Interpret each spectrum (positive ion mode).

{"title": "F1", "precursorMz": 102.1282, "charge": "1+", "ms2": [[58.065, 1000, "C3H8N+ loss of C3H8"], [46.065, 560, "C2H8N+ loss of C4H8"], [74.096, 360, "C4H12N+ loss of C2H4"], [102.127, 346, "precursor"], [44.050, 229, "C2H6N+ loss of C4H10"], [41.039, 152, "C3H5+ loss of C3H11N"], [72.081, 78, "C4H10N+ loss of C2H6"], [55.934, 42]]}
Result: [M+H]+ of C6H15N, probably Triethylamine, CCN(CC)CC. Class: Organonitrogen compounds. Confidence 0.80.
Ranked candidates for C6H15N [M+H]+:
  Triethylamine, CCN(CC)CC (0.80)
  none of these (0.20)

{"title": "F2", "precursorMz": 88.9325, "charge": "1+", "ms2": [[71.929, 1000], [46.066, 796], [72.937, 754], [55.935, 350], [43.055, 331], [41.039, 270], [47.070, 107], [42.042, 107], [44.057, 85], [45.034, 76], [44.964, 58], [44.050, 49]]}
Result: Likely iron adduct ion: FeHO2+. Confidence 0.97.

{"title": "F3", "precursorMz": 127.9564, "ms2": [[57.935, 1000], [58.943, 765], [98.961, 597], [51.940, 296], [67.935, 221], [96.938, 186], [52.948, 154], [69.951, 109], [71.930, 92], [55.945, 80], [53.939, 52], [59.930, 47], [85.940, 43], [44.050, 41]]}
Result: Likely inorganic or metal-containing ion. Confidence 0.80.

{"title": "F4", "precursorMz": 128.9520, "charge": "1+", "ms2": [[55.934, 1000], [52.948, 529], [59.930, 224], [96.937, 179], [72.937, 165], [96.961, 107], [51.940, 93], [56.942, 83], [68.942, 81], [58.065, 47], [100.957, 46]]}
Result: Likely inorganic or metal-containing ion. Confidence 0.80.

{"title": "F5", "precursorMz": 671.5754, "charge": "1+", "ms2": [[671.573, 1000, "precursor"], [303.229, 176, "C18H32NaO2+"], [304.230, 21], [369.350, 9], [149.134, 8]]}
Result: A weak lead: CE 18:2, C45H76O2, [M+Na]+. Confidence 0.67.

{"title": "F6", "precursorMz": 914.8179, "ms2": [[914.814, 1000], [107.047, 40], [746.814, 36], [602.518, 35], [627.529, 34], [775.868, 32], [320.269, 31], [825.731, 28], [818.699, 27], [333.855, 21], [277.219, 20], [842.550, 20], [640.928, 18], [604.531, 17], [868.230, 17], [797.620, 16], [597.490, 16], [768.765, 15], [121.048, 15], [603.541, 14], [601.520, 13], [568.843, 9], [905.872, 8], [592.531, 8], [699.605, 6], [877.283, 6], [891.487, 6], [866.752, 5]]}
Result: Best ion formula, uncertain: C58H108NO6+.

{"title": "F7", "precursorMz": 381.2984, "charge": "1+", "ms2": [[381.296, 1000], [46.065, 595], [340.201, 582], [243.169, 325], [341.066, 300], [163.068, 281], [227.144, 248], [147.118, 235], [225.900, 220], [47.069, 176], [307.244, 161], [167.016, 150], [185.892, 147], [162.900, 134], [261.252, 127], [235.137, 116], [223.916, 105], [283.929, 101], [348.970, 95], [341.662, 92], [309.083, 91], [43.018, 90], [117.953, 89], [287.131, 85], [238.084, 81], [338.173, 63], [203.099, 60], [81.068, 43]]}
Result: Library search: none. No formula scored well. By mass alone: 46.065 C2H8N+, 43.018 C2H3O+.

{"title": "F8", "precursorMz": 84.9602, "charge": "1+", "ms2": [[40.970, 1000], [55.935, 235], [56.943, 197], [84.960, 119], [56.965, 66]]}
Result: Likely inorganic or metal-containing ion. Confidence 0.80.

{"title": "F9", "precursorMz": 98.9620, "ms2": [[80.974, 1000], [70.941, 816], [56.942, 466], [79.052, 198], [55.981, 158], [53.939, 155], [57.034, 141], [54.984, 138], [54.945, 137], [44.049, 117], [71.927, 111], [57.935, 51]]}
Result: Likely inorganic or metal-containing ion. Confidence 0.80.

{"title": "F10", "precursorMz": 88.1125, "charge": "1+", "ms2": [[46.066, 1000, "C2H8N+ loss of C3H6"], [43.055, 502, "C3H7+ loss of C2H7N"], [41.039, 309, "C3H5+ loss of C2H9N"], [88.112, 124, "precursor"], [55.957, 74], [44.049, 62, "C2H6N+ loss of C3H8"]]}
Result: Likely formula C5H13N ([M+H]+, ion C5H14N+). Class: Organonitrogen compounds. Confidence 0.89.
Ranked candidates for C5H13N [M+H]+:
  N-ethylpropan-1-amine, CCCNCC (0.16)
  N,N-dimethylpropan-1-amine, CCCN(C)C (0.08)
  N-ethylpropan-2-amine, CCNC(C)C (0.04)
  methanidyl-methyl-propan-2-ylazanium, [CH2-][NH+](C)C(C)C (0.03)
  none of these (0.69)

{"title": "F11", "precursorMz": 102.1282, "charge": "1+", "ms2": [[58.066, 1000, "C3H8N+ loss of C3H8"], [46.065, 340, "C2H8N+ loss of C4H8"], [102.127, 334, "precursor"], [74.097, 312, "C4H12N+ loss of C2H4"], [41.039, 82, "C3H5+ loss of C3H11N"], [44.050, 81, "C2H6N+ loss of C4H10"], [72.080, 71, "C4H10N+ loss of C2H6"]]}
Result: [M+H]+ of C6H15N, probably Triethylamine, CCN(CC)CC. Confidence 0.80.
Ranked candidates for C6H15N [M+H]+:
  Triethylamine, CCN(CC)CC (0.80)
  none of these (0.20)

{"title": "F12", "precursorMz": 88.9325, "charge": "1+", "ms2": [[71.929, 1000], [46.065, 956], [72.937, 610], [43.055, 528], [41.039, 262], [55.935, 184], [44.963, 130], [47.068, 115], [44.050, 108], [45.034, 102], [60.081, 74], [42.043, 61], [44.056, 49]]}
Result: Likely iron adduct ion: FeHO2+. Confidence 0.97.

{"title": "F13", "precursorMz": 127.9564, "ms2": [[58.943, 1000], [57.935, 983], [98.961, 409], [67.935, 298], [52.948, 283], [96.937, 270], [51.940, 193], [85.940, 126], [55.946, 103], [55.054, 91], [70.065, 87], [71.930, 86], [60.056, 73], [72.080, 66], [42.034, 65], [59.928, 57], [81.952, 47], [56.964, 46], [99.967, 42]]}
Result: Likely inorganic or metal-containing ion. Confidence 0.80.

{"title": "F14", "precursorMz": 671.5754, "charge": "1+", "ms2": [[671.572, 1000, "precursor"], [303.230, 127, "C20H31O2+"], [304.234, 28], [369.351, 19, "C27H45+"], [177.162, 9], [513.945, 8], [595.069, 6], [175.150, 6]]}
Result: A weak lead: CE 18:2, C45H76O2, [M+Na]+. A better scan would help confirm this. Confidence 0.54.

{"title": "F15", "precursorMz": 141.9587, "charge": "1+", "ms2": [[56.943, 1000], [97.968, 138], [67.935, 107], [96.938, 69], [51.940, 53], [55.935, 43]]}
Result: Likely inorganic or metal-containing ion. Confidence 0.80.

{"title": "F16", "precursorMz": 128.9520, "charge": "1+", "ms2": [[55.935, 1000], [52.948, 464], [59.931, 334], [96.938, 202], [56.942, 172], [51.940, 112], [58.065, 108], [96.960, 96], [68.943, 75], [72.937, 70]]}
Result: Likely inorganic or metal-containing ion. Confidence 0.80.

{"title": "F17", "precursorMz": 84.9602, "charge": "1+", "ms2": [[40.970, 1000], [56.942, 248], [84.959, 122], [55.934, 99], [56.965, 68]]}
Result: Likely inorganic or metal-containing ion. Confidence 0.80.

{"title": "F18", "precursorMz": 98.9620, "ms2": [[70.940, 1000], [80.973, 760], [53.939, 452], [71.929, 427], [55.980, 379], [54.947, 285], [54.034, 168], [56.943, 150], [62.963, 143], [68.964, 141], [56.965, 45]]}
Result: Likely inorganic or metal-containing ion. Confidence 0.80.

{"title": "F19", "precursorMz": 88.1125, "charge": "1+", "ms2": [[46.066, 1000, "C2H8N+ loss of C3H6"], [43.055, 526, "C3H7+ loss of C2H7N"], [41.039, 423, "C3H5+ loss of C2H9N"], [44.050, 147, "C2H6N+ loss of C3H8"], [88.111, 92, "precursor"], [60.081, 74, "C3H10N+ loss of C2H4"], [58.065, 49, "C3H8N+ loss of C2H6"], [55.935, 47]]}
Result: Likely formula C5H13N ([M+H]+, ion C5H14N+). Confidence 0.89.
Ranked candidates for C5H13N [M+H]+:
  N-ethylpropan-1-amine, CCCNCC (0.16)
  N,N-dimethylpropan-1-amine, CCCN(C)C (0.08)
  N-ethylpropan-2-amine, CCNC(C)C (0.04)
  methanidyl-methyl-propan-2-ylazanium, [CH2-][NH+](C)C(C)C (0.03)
  none of these (0.69)

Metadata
Organism: Homo sapiens
Acquired on: 6545 Q-TOF LC/MS
Study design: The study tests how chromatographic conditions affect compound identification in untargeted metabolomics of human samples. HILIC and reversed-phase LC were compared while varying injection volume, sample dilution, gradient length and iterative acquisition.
Sample metadata: dose: 10 uL injection
Project: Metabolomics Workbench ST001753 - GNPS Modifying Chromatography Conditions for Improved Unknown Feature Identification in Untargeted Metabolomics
